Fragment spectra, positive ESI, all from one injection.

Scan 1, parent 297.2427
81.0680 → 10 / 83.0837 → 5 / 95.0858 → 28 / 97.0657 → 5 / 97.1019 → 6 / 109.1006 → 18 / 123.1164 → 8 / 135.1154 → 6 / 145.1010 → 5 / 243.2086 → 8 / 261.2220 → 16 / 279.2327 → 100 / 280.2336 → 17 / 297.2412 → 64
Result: Neutral losses: H2O to 279.2327, 2 H2O to 261.2220. Candidate ion formulas, none certain: C18H33O3+ 0.95. Top candidate: [M+H]+ of C18H32O3. Assuming C18H33O3+: fragments: 279.2327 C18H31O2+, 261.2220 C18H29O+, 145.1010 C11H13+, 123.1164 C9H15+, 109.1006 C8H13+, 97.1019 C7H13+, 97.0657 C6H9O+, 95.0858 C7H11+. It comes off at 6.1 min.

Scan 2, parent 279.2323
81.0692 → 12 C6H9+ loss of C12H22O2 / 83.0850 → 4 C6H11+ loss of C12H20O2 / 95.0851 → 15 C7H11+ loss of C11H20O2 / 109.1010 → 6 C8H13+ loss of C10H18O2 / 121.1019 → 9 C9H13+ loss of C9H18O2 / 123.1169 → 6 C9H15+ loss of C9H16O2 / 135.1171 → 9 C10H15+ loss of C8H16O2 / 137.1331 → 7 C10H17+ loss of C8H14O2 / 147.1149 → 6 / 179.1418 → 4 / 243.2109 → 8 C18H27+ loss of 2 H2O / 261.2237 → 15 / 262.2242 → 4 / 279.2314 → 100 C18H31O2+ (precursor)
Result: Composition C18H31O2+; not identified further. It comes off at 6.1 min.

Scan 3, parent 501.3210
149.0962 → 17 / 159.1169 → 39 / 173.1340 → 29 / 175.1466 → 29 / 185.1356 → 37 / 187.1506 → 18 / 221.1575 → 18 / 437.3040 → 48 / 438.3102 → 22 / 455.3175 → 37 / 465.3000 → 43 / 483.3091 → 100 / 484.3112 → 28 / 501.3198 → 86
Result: Composition C30H45O6+; not identified further. This scan alone may not settle the call. It comes off at 6.1 min.

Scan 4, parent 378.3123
191.1106 → 2 / 209.1017 → 2 / 264.9855 → 1 / 280.2310 → 1 / 305.2965 → 37 C20H37N2+ loss of C2H3NO2 / 306.3000 → 5 / 307.3082 → 2 / 332.3048 → 14 / 333.3068 → 3 / 334.3179 → 7 / 343.2774 → 2 / 354.1393 → 1 / 361.2870 → 2 C22H37N2O2+ loss of NH3 / 378.3121 → 100 C22H40N3O2+ (precursor)
Result: Ion formula probably C22H40N3O2+. This scan alone may not settle the call. It comes off at 6.1 min.

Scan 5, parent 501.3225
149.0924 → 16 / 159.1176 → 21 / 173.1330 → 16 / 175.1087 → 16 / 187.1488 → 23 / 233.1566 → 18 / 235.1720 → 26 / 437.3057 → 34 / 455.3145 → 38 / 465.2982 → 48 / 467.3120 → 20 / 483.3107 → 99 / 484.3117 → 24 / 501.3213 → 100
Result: Ion formula probably C30H45O6+. It comes off at 6.2 min.

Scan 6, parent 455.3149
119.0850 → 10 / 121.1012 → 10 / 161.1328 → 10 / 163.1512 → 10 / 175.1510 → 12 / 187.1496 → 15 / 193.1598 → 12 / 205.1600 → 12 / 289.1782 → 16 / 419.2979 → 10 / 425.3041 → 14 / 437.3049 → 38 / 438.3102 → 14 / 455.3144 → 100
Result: Composition C29H43O4+; not identified further. It comes off at 6.2 min.

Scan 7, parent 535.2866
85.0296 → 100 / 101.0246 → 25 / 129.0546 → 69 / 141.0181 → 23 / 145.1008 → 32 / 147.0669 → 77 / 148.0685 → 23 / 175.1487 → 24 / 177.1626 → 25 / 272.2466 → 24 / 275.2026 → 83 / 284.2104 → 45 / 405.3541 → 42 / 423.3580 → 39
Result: By mass alone: 145.1008 C11H13+. It comes off at 6.2 min.

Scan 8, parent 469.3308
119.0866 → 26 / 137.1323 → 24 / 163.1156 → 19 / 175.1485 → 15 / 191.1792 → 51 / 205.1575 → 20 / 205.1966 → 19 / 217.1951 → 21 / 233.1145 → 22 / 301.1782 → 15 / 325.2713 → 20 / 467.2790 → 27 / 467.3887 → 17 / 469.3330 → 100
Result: Ion formula probably C30H45O4+. It comes off at 6.2 min.

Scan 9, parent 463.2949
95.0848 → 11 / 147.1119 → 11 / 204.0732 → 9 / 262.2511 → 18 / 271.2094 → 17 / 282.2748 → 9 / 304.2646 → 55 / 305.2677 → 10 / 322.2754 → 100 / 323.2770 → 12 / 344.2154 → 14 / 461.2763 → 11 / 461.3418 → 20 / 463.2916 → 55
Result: Neutral losses: C2H8NO4P to 322.2754. It comes off at 6.3 min.

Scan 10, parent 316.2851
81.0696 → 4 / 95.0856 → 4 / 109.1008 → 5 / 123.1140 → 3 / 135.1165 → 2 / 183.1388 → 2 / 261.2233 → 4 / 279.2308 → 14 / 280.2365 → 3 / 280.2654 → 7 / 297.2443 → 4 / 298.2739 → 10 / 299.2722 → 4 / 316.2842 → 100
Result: Ion formula probably C18H38NO3+. It comes off at 6.3 min.

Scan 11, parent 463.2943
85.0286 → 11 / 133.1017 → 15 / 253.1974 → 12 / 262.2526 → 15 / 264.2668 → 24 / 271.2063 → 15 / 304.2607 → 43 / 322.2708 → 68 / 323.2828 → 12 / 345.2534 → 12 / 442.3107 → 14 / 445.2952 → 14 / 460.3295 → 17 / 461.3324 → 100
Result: By mass alone: 133.1017 C10H13+, 85.0286 C4H5O2+. It comes off at 6.3 min.

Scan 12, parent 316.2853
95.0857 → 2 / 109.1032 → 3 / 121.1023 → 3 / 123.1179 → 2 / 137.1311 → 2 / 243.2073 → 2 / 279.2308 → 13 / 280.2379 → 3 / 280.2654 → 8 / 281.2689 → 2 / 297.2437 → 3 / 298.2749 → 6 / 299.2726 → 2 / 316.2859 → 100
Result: Ion formula probably C18H38NO3+. It comes off at 6.3 min.

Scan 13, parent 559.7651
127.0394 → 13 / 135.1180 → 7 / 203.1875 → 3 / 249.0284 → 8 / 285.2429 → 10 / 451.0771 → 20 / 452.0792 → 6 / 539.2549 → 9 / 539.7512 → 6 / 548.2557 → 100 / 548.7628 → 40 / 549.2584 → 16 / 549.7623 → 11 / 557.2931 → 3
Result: By mass alone: 135.1180 C10H15+, 127.0394 C6H7O3+. It comes off at 6.3 min.

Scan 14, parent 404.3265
206.0875 → 2 / 231.1728 → 2 / 263.7242 → 2 / 265.1671 → 2 / 310.1887 → 3 / 331.3115 → 30 C22H39N2+ loss of C2H3NO2 / 332.3216 → 3 / 339.2206 → 3 / 343.3111 → 4 C23H39N2+ loss of CH3NO2 / 358.3224 → 20 C23H40N3+ loss of CH2O2 / 360.3352 → 10 / 361.3527 → 3 / 384.3091 → 3 / 404.3285 → 100 C24H42N3O2+ (precursor)
Result: Ion formula probably C24H42N3O2+. This scan alone may not settle the call. It comes off at 6.4 min.

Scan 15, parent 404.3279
95.0576 → 4 / 123.0144 → 4 / 148.0600 → 4 / 201.1696 → 3 / 205.1361 → 4 / 266.2908 → 3 / 331.3100 → 35 C22H39N2+ loss of C2H3NO2 / 332.3098 → 6 C23H40O+• / 357.2206 → 4 / 358.3171 → 8 / 360.3314 → 6 / 402.2560 → 4 / 402.3135 → 3 / 404.3286 → 100 C24H42N3O2+ (precursor)
Result: Ion formula probably C24H42N3O2+. This scan alone may not settle the call. It comes off at 6.4 min.

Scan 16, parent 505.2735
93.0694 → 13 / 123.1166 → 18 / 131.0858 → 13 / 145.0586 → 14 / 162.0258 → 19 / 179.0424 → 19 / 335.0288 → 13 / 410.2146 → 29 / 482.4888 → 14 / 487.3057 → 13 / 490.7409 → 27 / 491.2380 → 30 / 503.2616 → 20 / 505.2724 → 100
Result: By mass alone: 131.0858 C10H11+, 123.1166 C9H15+, 93.0694 C7H9+. It comes off at 6.4 min.

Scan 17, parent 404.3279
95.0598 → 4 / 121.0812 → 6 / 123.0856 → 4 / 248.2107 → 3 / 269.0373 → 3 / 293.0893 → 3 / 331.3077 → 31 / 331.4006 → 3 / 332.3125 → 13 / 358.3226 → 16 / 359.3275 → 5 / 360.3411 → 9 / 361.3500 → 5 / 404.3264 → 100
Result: Composition C24H42N3O2+; not identified further. This scan alone may not settle the call. It comes off at 6.4 min.

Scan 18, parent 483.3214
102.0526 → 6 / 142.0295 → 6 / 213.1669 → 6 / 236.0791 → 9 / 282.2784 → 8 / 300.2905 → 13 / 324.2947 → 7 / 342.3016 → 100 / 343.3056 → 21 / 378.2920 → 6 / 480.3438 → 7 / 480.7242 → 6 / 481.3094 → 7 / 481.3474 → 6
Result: Neutral losses: C2H8NO4P to 342.3016. Candidate ion formulas, none certain: C29H43N2O4+ 0.19. It comes off at 6.4 min.

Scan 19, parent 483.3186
184.0752 → 9 / 189.1291 → 8 / 231.1236 → 8 / 282.2772 → 18 / 297.2440 → 9 C18H33O3+ loss of C4H15N2O4P / 324.2921 → 10 C20H38NO2+ loss of C2H10NO5P / 342.3008 → 100 C20H40NO3+ loss of C2H8NO4P / 343.3045 → 29 / 365.7480 → 8 / 450.2754 → 9 / 462.3392 → 10 / 467.2774 → 7 / 480.3530 → 13 / 481.2981 → 17
Result: Ion formula probably C22H48N2O7P+. This scan alone may not settle the call. It comes off at 6.4 min.

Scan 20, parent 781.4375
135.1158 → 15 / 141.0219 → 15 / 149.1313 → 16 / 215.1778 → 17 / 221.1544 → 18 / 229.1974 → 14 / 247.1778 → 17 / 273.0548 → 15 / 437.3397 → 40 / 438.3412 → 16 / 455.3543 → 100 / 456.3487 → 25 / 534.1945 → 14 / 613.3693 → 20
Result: No confident match or formula. It comes off at 6.4 min.

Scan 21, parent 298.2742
109.0622 → 9 / 113.0605 → 10 C6H9O2+ loss of C12H27N / 124.0015 → 8 / 139.1058 → 10 / 151.0760 → 6 / 258.1616 → 6 / 274.1682 → 7 / 278.2740 → 10 / 279.2315 → 18 / 280.2649 → 100 C18H34NO+ loss of H2O / 281.1932 → 7 / 281.2684 → 25 / 286.1802 → 7 / 298.2703 → 21
Result: Composition C18H36NO2+; not identified further. It comes off at 6.5 min.

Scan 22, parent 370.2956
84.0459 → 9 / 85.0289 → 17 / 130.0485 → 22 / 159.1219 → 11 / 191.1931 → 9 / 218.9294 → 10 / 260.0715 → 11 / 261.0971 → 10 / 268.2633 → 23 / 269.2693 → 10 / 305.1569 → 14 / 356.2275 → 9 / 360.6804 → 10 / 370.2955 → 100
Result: Ion formula probably C21H40NO4+. It comes off at 6.5 min.

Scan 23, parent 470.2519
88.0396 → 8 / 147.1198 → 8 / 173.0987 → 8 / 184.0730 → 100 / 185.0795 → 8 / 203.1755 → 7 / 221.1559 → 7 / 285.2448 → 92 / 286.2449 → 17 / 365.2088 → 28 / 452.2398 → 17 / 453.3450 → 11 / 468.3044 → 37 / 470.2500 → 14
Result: Ion formula probably C20H41NO9P+. This scan alone may not settle the call. It comes off at 6.5 min.

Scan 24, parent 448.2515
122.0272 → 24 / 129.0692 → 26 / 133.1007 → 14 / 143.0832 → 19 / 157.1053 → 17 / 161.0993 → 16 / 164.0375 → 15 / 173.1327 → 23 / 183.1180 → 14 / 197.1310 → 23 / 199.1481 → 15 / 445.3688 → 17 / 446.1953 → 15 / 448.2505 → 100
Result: Ion formula probably C25H38NO4S+. It comes off at 6.5 min.

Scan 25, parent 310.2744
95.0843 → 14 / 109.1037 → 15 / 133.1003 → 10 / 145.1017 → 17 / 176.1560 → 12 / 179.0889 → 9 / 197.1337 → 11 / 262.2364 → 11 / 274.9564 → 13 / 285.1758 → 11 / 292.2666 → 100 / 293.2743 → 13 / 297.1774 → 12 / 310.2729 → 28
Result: Ion formula probably C19H36NO2+. It comes off at 6.5 min.

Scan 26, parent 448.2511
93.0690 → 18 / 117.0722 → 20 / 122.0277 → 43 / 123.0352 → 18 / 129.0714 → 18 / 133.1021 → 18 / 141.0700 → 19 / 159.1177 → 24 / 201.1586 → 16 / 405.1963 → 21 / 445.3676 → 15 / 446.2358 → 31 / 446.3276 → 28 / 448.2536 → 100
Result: Ion formula probably C25H38NO4S+. This scan alone may not settle the call. It comes off at 6.5 min.

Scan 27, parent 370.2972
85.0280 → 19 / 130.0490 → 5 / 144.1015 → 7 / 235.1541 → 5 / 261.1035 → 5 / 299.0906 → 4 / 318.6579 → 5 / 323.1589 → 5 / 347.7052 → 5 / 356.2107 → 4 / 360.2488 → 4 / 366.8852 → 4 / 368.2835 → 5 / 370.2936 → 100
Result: By mass alone: 85.0280 C4H5O2+. It comes off at 6.5 min.

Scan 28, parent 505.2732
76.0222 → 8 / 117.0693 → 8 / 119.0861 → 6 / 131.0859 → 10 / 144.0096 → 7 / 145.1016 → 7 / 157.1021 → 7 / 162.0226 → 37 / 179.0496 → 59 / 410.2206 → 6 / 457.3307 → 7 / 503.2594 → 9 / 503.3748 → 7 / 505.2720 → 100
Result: By mass alone: 157.1021 C12H13+, 145.1016 C11H13+, 131.0859 C10H11+, 119.0861 C9H11+. It comes off at 6.6 min.

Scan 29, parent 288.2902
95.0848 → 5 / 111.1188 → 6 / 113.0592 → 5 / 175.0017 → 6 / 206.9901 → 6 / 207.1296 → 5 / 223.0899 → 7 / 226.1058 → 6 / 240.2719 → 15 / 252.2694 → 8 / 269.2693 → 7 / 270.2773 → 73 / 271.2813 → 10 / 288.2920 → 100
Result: Ion formula probably C17H38NO2+. It comes off at 6.6 min.

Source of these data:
Species: Mus musculus
Instrument: maXis
Preparation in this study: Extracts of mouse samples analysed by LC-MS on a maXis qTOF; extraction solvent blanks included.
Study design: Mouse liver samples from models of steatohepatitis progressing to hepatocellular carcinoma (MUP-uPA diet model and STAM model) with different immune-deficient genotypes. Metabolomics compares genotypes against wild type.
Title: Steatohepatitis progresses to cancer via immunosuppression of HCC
Tags: HCC, NAFLD, NASH
